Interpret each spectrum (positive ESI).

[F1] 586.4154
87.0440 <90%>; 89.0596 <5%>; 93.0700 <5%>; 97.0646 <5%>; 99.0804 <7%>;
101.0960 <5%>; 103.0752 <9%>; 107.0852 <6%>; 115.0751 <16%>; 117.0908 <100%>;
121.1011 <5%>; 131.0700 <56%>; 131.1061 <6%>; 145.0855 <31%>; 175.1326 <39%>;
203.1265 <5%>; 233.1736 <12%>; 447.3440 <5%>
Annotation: C28H60NO11+; most likely C28H56O11 as [M+NH4]+. No structure assigned. Observed at 577 s.
Annotated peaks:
  m/z 233.1736 C12H25O4+
  m/z 203.1265 C10H19O4+
  m/z 175.1326 C9H19O3+
  m/z 131.1061 C7H15O2+
  m/z 131.0700 C6H11O3+
  m/z 117.0908 C6H13O2+
  m/z 115.0751 C6H11O2+
  m/z 107.0852 C8H11+
  m/z 103.0752 C5H11O2+
  m/z 101.0960 C6H13O+
  m/z 99.0804 C6H11O+
  m/z 97.0646 C6H9O+
  m/z 93.0700 C7H9+
  m/z 89.0596 C4H9O2+
  m/z 87.0440 C4H7O2+

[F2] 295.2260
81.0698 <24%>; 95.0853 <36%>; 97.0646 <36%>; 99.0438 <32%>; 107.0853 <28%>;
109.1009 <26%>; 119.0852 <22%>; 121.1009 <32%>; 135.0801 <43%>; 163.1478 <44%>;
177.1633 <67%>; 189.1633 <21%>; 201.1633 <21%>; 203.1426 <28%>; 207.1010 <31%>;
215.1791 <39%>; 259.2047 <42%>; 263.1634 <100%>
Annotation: C18H31O3+; most likely C18H30O3 as [M+H]+. No structure assigned. Observed at 584 s.
Annotated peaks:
  m/z 259.2047 C18H27O+ loss of 2 H2O
  m/z 215.1791 C16H23+ loss of C2H8O3
  m/z 201.1633 C15H21+ loss of C3H10O3
  m/z 189.1633 C14H21+
  m/z 177.1633 C13H21+
  m/z 163.1478 C12H19+
  m/z 135.0801 C9H11O+
  m/z 119.0852 C9H11+
  m/z 109.1009 C8H13+
  m/z 107.0853 C8H11+
  m/z 99.0438 C5H7O2+
  m/z 97.0646 C6H9O+
  m/z 95.0853 C7H11+
  m/z 81.0698 C6H9+

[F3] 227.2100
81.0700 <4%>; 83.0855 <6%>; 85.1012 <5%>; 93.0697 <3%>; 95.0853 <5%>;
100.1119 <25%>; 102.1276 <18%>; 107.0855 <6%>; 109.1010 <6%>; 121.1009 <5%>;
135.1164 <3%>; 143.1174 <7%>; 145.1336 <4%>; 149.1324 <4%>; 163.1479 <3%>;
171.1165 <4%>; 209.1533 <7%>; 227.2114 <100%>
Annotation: By mass alone: 145.1336 C7H17N2O+, 143.1174 C7H15N2O+, 109.1010 C8H13+, 102.1276 C6H16N+, 100.1119 C6H14N+, 95.0853 C7H11+, 85.1012 C6H13+, 83.0855 C6H11+, 81.0700 C6H9+. Observed at 547 s.

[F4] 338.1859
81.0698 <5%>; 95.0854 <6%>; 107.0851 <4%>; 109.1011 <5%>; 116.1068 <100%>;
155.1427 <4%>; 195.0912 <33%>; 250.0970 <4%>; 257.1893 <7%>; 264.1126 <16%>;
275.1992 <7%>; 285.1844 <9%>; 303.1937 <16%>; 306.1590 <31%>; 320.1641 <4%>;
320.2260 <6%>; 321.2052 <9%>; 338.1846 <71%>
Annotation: Formula candidates: C20H24N3O2+ (score 0.47, explains 69%). Neutral losses: CH4O to 306.1590. By mass alone: 116.1068 C6H14NO+, 95.0854 C7H11+. Observed at 565 s.

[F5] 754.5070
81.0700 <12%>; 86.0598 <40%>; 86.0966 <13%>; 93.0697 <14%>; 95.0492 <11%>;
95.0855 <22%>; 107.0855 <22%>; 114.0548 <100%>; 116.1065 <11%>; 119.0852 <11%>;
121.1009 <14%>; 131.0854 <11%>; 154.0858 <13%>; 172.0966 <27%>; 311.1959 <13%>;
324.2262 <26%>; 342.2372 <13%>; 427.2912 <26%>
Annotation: C37H68N7O9+; most likely C37H67N7O9 as [M+H]+. No structure assigned. This scan alone may not settle the call. Observed at 564 s.
Annotated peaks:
  m/z 427.2912 C21H39N4O5+
  m/z 324.2262 C15H28N6O2+•
  m/z 311.1959 C16H27N2O4+
  m/z 172.0966 C8H14NO3+
  m/z 154.0858 C8H12NO2+
  m/z 131.0854 C10H11+
  m/z 119.0852 C9H11+
  m/z 116.1065 C6H14NO+
  m/z 114.0548 C5H8NO2+
  m/z 107.0855 C8H11+
  m/z 95.0855 C7H11+
  m/z 95.0492 C6H7O+
  m/z 93.0697 C7H9+
  m/z 86.0966 C5H12N+
  m/z 86.0598 C4H8NO+
  m/z 81.0700 C6H9+

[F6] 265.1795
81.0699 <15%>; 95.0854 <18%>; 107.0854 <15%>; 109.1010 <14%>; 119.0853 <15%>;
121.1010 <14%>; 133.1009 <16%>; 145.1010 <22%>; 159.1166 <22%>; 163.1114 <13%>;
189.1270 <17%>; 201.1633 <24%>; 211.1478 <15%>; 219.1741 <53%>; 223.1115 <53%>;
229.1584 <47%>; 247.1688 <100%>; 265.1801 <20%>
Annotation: C16H25O3+; most likely C16H24O3 as [M+H]+. No structure assigned. Observed at 560 s.
Annotated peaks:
  m/z 265.1801 precursor
  m/z 247.1688 C16H23O2+ loss of H2O
  m/z 229.1584 C16H21O+ loss of 2 H2O
  m/z 219.1741 C15H23O+ loss of CH2O2
  m/z 211.1478 C16H19+ loss of 3 H2O
  m/z 201.1633 C15H21+ loss of CH2O2 + H2O
  m/z 189.1270 C13H17O+ loss of C3H8O2
  m/z 163.1114 C11H15O+
  m/z 119.0853 C9H11+
  m/z 109.1010 C8H13+
  m/z 107.0854 C8H11+
  m/z 95.0854 C7H11+
  m/z 81.0699 C6H9+

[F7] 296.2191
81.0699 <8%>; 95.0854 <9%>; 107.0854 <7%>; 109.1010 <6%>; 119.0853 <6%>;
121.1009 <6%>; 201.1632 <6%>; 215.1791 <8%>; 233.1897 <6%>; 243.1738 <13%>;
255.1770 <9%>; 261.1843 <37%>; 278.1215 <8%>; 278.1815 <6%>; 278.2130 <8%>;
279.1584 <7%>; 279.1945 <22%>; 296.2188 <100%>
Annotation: By mass alone: 95.0854 C7H11+, 81.0699 C6H9+. Observed at 559 s.

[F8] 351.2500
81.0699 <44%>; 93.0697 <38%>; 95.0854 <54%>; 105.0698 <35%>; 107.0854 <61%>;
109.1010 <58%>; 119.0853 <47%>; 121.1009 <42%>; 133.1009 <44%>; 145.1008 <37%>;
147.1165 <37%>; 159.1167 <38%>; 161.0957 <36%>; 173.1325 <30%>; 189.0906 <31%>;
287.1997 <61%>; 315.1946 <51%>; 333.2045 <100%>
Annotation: By mass alone: 147.1165 C11H15+, 119.0853 C9H11+, 109.1010 C8H13+, 107.0854 C8H11+, 105.0698 C8H9+, 95.0854 C7H11+, 93.0697 C7H9+, 81.0699 C6H9+. Observed at 537 s.

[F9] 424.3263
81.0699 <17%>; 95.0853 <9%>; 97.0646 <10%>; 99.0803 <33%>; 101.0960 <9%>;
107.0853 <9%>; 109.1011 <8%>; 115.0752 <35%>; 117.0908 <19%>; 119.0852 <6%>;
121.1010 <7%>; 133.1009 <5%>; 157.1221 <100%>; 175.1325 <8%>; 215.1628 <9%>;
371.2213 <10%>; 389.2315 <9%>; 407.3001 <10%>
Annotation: Tentatively C=CCOCC(C)OCC(C)OCC(C)OCC(C)OCC(C)OCC(C)O or a related isomer (C21H42O7, [M+NH4]+). Class: Organooxygen compounds. Observed at 547 s.
Possible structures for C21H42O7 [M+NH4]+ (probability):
  C=CCOCC(C)OCC(C)OCC(C)OCC(C)OCC(C)OCC(C)O (0.41)
  something else (0.59)
Annotated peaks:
  m/z 407.3001 C21H43O7+ loss of NH3
  m/z 175.1325 C9H19O3+
  m/z 157.1221 C9H17O2+
  m/z 119.0852 C9H11+
  m/z 117.0908 C6H13O2+
  m/z 115.0752 C6H11O2+
  m/z 109.1011 C8H13+
  m/z 107.0853 C8H11+
  m/z 101.0960 C6H13O+
  m/z 99.0803 C6H11O+
  m/z 97.0646 C6H9O+
  m/z 95.0853 C7H11+
  m/z 81.0699 C6H9+

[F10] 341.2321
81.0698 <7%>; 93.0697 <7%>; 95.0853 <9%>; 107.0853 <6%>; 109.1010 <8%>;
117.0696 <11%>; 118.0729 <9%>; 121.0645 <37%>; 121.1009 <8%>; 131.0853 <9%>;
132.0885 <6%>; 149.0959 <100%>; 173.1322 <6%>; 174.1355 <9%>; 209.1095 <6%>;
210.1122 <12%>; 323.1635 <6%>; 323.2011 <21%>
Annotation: Tentative composition C19H33O5+. Observed at 587 s.
Annotated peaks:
  m/z 173.1322 C13H17+
  m/z 149.0959 C10H13O+
  m/z 131.0853 C10H11+
  m/z 121.0645 C8H9O+
  m/z 117.0696 C9H9+
  m/z 109.1010 C8H13+
  m/z 107.0853 C8H11+
  m/z 95.0853 C7H11+
  m/z 93.0697 C7H9+
  m/z 81.0698 C6H9+

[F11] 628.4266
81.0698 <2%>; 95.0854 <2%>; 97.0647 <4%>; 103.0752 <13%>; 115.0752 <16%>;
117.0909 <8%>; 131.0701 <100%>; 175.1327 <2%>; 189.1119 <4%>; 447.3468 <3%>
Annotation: C30H62NO12+; most likely C30H58O12 as [M+NH4]+. No structure assigned. Observed at 562 s.
Annotated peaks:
  m/z 189.1119 C9H17O4+
  m/z 131.0701 C6H11O3+
  m/z 117.0909 C6H13O2+
  m/z 115.0752 C6H11O2+
  m/z 103.0752 C5H11O2+

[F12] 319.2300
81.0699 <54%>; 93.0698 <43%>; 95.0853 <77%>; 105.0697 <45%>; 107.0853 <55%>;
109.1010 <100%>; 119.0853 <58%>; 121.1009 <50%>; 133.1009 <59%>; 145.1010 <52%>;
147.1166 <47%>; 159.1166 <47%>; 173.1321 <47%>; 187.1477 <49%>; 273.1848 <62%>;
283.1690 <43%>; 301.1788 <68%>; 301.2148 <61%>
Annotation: By mass alone: 119.0853 C9H11+, 109.1010 C8H13+, 107.0853 C8H11+, 105.0697 C8H9+, 95.0853 C7H11+, 93.0698 C7H9+, 81.0699 C6H9+. Observed at 545 s.

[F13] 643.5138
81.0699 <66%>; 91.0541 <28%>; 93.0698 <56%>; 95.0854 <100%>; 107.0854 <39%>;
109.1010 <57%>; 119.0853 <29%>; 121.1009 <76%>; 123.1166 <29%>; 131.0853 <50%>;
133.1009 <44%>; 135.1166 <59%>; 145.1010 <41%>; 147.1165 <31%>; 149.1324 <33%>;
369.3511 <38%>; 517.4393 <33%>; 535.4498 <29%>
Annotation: By mass alone: 149.1324 C11H17+, 147.1165 C11H15+, 135.1166 C10H15+, 131.0853 C10H11+, 123.1166 C9H15+, 119.0853 C9H11+, 109.1010 C8H13+, 107.0854 C8H11+, 95.0854 C7H11+, 93.0698 C7H9+, 91.0541 C7H7+, 81.0699 C6H9+. Possible markers: 91.0541 (benzyl or tropylium). Observed at 548 s.

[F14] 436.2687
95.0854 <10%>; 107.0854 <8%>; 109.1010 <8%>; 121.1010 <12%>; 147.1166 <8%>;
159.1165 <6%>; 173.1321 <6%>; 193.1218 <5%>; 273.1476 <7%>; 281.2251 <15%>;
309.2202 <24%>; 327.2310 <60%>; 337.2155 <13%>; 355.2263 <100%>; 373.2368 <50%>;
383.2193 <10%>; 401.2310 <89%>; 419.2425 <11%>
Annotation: Tentatively CC(C)C1=CC23CCC4C(C)(C(=O)O)CCCC4(C)C2CC1C(C(=O)O)C3C(=O)O or a related isomer (C24H34O6, [M+NH4]+). Observed at 567 s.
Possible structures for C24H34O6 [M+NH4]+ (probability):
  CC(C)C1=CC23CCC4C(C)(C(=O)O)CCCC4(C)C2CC1C(C(=O)O)C3C(=O)O (0.36)
  CC(C)C1=CC23CCC4C(C)(C(=O)O)CCCC4(C)C2CC1C(OC=O)C3C(=O)O (0.06)
  CC(C)C12C=C3C(CC4C(C)(C(=O)O)CCCC4(C)C3CC1)C(C(=O)O)C2C(=O)O (0.04)
  something else (0.54)
Annotated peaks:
  m/z 419.2425 C24H35O6+ loss of NH3
  m/z 401.2310 C24H33O5+ loss of H2O + NH3
  m/z 373.2368 C23H33O4+ loss of CH5NO2
  m/z 355.2263 C23H31O3+ loss of CH7NO3
  m/z 337.2155 C23H29O2+ loss of CH9NO4
  m/z 327.2310 C22H31O2+
  m/z 309.2202 C22H29O+
  m/z 281.2251 C21H29+
  m/z 273.1476 C17H21O3+
  m/z 193.1218 C12H17O2+
  m/z 173.1321 C13H17+
  m/z 147.1166 C11H15+
  m/z 109.1010 C8H13+
  m/z 107.0854 C8H11+
  m/z 95.0854 C7H11+

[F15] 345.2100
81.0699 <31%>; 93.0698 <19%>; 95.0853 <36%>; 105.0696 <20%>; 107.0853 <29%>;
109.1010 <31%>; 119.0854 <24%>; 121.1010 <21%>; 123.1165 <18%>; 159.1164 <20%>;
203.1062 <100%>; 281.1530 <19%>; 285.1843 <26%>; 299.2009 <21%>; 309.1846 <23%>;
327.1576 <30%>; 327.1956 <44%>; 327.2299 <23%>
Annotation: By mass alone: 123.1165 C9H15+, 119.0854 C9H11+, 109.1010 C8H13+, 107.0853 C8H11+, 105.0696 C8H9+, 95.0853 C7H11+, 93.0698 C7H9+, 81.0699 C6H9+. Observed at 572 s.

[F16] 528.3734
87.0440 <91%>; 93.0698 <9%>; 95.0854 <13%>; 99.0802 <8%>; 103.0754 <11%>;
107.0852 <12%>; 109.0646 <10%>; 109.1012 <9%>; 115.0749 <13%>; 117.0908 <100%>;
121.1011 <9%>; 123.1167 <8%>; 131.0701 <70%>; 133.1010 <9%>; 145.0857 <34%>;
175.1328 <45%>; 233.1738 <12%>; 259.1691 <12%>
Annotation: C25H54NO10+; most likely C25H50O10 as [M+NH4]+. No structure assigned. Observed at 551 s.
Annotated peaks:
  m/z 259.1691 C17H23O2+
  m/z 233.1738 C12H25O4+
  m/z 175.1328 C9H19O3+
  m/z 131.0701 C6H11O3+
  m/z 123.1167 C9H15+
  m/z 117.0908 C6H13O2+
  m/z 115.0749 C6H11O2+
  m/z 109.1012 C8H13+
  m/z 109.0646 C7H9O+
  m/z 107.0852 C8H11+
  m/z 103.0754 C5H11O2+
  m/z 99.0802 C6H11O+
  m/z 95.0854 C7H11+
  m/z 93.0698 C7H9+
  m/z 87.0440 C4H7O2+

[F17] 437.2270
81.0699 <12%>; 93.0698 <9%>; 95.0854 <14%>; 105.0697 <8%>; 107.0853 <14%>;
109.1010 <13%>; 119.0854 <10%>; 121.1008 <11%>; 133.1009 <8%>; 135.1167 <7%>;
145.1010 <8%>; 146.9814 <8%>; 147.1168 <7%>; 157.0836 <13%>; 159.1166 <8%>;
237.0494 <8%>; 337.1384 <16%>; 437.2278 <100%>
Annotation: Tentatively bis(2-butoxyethyl) 2-(3-hydroxybutoxy)ethyl phosphate, CCCCOCCOP(=O)(OCCOCCCC)OCCOCCC(C)O (C18H39O8P, [M+Na]+). Class: Organic phosphoric acids and derivatives. This ion alone may not settle the call. Observed at 543 s.
Annotated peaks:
  m/z 437.2278 precursor
  m/z 337.1384 C12H27NaO7P+
  m/z 237.0494 C6H15NaO6P+
  m/z 157.0836 C6H14NaO3+
  m/z 147.1168 C11H15+
  m/z 146.9814 C2H5NaO4P+
  m/z 135.1167 C10H15+
  m/z 119.0854 C9H11+
  m/z 109.1010 C8H13+
  m/z 107.0853 C8H11+
  m/z 105.0697 C8H9+
  m/z 95.0854 C7H11+
  m/z 93.0698 C7H9+
  m/z 81.0699 C6H9+

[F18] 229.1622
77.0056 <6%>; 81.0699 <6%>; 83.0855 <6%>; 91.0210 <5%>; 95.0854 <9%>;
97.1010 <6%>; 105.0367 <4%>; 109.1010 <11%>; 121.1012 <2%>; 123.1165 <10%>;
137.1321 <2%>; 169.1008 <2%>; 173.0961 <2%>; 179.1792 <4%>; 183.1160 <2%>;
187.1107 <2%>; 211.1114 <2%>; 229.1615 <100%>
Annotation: Tentative composition C13H25OS+. Observed at 538 s.
Annotated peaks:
  m/z 229.1615 precursor
  m/z 179.1792 C13H23+ loss of H2OS
  m/z 137.1321 C10H17+ loss of C3H8OS
  m/z 123.1165 C9H15+
  m/z 109.1010 C8H13+
  m/z 105.0367 C4H9OS+
  m/z 97.1010 C7H13+
  m/z 95.0854 C7H11+
  m/z 91.0210 C3H7OS+
  m/z 83.0855 C6H11+
  m/z 81.0699 C6H9+
  m/z 77.0056 C2H5OS+

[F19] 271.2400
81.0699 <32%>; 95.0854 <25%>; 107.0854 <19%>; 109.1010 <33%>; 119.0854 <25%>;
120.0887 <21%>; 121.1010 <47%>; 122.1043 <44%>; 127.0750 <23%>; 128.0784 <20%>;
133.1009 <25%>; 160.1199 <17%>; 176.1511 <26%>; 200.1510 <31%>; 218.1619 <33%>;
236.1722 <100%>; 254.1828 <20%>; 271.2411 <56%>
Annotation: Tentative composition C20H31+. Observed at 539 s.

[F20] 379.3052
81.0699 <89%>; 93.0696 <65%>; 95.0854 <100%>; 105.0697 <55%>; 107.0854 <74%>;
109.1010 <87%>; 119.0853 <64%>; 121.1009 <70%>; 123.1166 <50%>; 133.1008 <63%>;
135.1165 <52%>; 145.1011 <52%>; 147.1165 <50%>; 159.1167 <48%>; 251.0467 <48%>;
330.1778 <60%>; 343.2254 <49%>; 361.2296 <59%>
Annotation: Tentative composition C20H43O6+. The call may need more than this one scan. Observed at 588 s.
Possible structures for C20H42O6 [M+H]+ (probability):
  2-[2-[2-[2-(2-decoxyethoxy)ethoxy]ethoxy]ethoxy]ethanol, CCCCCCCCCCOCCOCCOCCOCCOCCO (0.20)
  something else (0.80)
Annotated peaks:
  m/z 147.1165 C11H15+
  m/z 135.1165 C10H15+
  m/z 123.1166 C9H15+
  m/z 119.0853 C9H11+
  m/z 109.1010 C8H13+
  m/z 107.0854 C8H11+
  m/z 105.0697 C8H9+
  m/z 95.0854 C7H11+
  m/z 93.0696 C7H9+
  m/z 81.0699 C6H9+

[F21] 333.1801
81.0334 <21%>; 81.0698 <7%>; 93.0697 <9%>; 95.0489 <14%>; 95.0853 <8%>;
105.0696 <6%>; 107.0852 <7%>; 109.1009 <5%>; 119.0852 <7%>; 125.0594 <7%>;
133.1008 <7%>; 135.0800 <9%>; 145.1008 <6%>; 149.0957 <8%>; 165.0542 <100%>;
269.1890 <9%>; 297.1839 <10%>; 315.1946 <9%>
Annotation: Likely Isoxaben, CCC(C)(CC)c1cc(NC(=O)c2c(OC)cccc2OC)on1 (C18H24N2O4, [M+H]+). This ion alone may not settle the call. Observed at 585 s.
Annotated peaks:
  m/z 165.0542 C9H9O3+ (*C(=O)c1c(OC)cccc1OC)
  m/z 149.0957 C10H13O+
  m/z 135.0800 C9H11O+
  m/z 125.0594 C7H9O2+
  m/z 119.0852 C9H11+
  m/z 109.1009 C8H13+
  m/z 107.0852 C8H11+
  m/z 105.0696 C8H9+
  m/z 95.0853 C7H11+
  m/z 95.0489 C6H7O+
  m/z 93.0697 C7H9+
  m/z 81.0698 C6H9+
  m/z 81.0334 C5H5O+

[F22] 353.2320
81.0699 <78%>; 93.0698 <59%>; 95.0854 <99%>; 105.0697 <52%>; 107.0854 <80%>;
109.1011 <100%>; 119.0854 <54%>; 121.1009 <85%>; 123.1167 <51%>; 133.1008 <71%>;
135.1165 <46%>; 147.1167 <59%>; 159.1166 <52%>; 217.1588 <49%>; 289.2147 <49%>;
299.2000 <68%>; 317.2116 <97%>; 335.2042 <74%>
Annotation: Composition C20H33O5+; not identified further. This scan alone may not settle the call. Observed at 543 s.
Annotated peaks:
  m/z 317.2116 C20H29O3+ loss of 2 H2O
  m/z 299.2000 C20H27O2+ loss of 3 H2O
  m/z 217.1588 C15H21O+
  m/z 147.1167 C11H15+
  m/z 135.1165 C10H15+
  m/z 123.1167 C9H15+
  m/z 119.0854 C9H11+
  m/z 109.1011 C8H13+
  m/z 107.0854 C8H11+
  m/z 105.0697 C8H9+
  m/z 95.0854 C7H11+
  m/z 93.0698 C7H9+
  m/z 81.0699 C6H9+

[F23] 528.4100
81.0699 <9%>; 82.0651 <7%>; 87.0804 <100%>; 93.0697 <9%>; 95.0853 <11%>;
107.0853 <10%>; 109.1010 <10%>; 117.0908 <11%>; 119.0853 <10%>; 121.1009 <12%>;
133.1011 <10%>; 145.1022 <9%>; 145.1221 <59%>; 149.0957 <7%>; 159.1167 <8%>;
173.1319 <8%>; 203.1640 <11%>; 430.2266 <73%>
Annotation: Tentatively CCOCC(C)OCC(C)OCC(C)OCC(C)OCC(C)OCC(C)OCC(C)OCC(C)O or a related isomer (C26H54O9, [M+NH4]+). Class: Organooxygen compounds. Observed at 587 s.
Possible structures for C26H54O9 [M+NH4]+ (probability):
  CCOCC(C)OCC(C)OCC(C)OCC(C)OCC(C)OCC(C)OCC(C)OCC(C)O (0.34)
  CCOC(C)COC(C)COC(C)COC(C)COC(C)COC(C)COC(C)COC(C)CO (0.11)
  CCC(C)C(O)OCCCOCCCOCCCOCCCOCCCOCCCOCCCO (0.04)
  something else (0.51)
Annotated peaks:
  m/z 203.1640 C11H23O3+
  m/z 173.1319 C13H17+
  m/z 149.0957 C10H13O+
  m/z 145.1221 C8H17O2+
  m/z 119.0853 C9H11+
  m/z 117.0908 C6H13O2+
  m/z 109.1010 C8H13+
  m/z 107.0853 C8H11+
  m/z 95.0853 C7H11+
  m/z 93.0697 C7H9+
  m/z 87.0804 C5H11O+
  m/z 81.0699 C6H9+

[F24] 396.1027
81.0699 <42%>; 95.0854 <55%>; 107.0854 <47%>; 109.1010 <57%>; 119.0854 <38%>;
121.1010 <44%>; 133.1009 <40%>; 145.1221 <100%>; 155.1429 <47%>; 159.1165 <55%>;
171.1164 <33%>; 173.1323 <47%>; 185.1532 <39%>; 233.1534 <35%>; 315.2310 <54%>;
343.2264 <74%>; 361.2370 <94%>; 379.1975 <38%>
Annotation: By mass alone: 173.1323 C13H17+, 171.1164 C13H15+, 155.1429 C10H19O+, 145.1221 C8H17O2+, 119.0854 C9H11+, 109.1010 C8H13+, 107.0854 C8H11+, 95.0854 C7H11+, 81.0699 C6H9+. Observed at 581 s.

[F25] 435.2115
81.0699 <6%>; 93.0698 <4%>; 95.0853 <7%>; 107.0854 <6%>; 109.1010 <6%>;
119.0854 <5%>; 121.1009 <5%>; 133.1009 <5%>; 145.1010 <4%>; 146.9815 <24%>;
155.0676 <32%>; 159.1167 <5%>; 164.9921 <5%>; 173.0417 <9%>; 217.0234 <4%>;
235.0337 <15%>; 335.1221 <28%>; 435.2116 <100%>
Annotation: Tentatively bis(2-butoxyethyl) 2-(4-oxobutoxy)ethyl phosphate, CCCCOCCOP(=O)(OCCOCCCC)OCCOCCCC=O or a related isomer (C18H37O8P, [M+Na]+). Class: Organic phosphoric acids and derivatives. Observed at 563 s.
Possible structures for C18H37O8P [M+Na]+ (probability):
  bis(2-butoxyethyl) 2-(4-oxobutoxy)ethyl phosphate, CCCCOCCOP(=O)(OCCOCCCC)OCCOCCCC=O (0.43)
  something else (0.57)
Annotated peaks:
  m/z 435.2116 precursor
  m/z 335.1221 C12H25NaO7P+
  m/z 235.0337 C6H13NaO6P+
  m/z 217.0234 C6H11NaO5P+
  m/z 173.0417 C5H10NaO5+
  m/z 164.9921 C2H7NaO5P+
  m/z 155.0676 C6H12NaO3+
  m/z 146.9815 C2H5NaO4P+
  m/z 119.0854 C9H11+
  m/z 109.1010 C8H13+
  m/z 107.0854 C8H11+
  m/z 95.0853 C7H11+
  m/z 93.0698 C7H9+
  m/z 81.0699 C6H9+
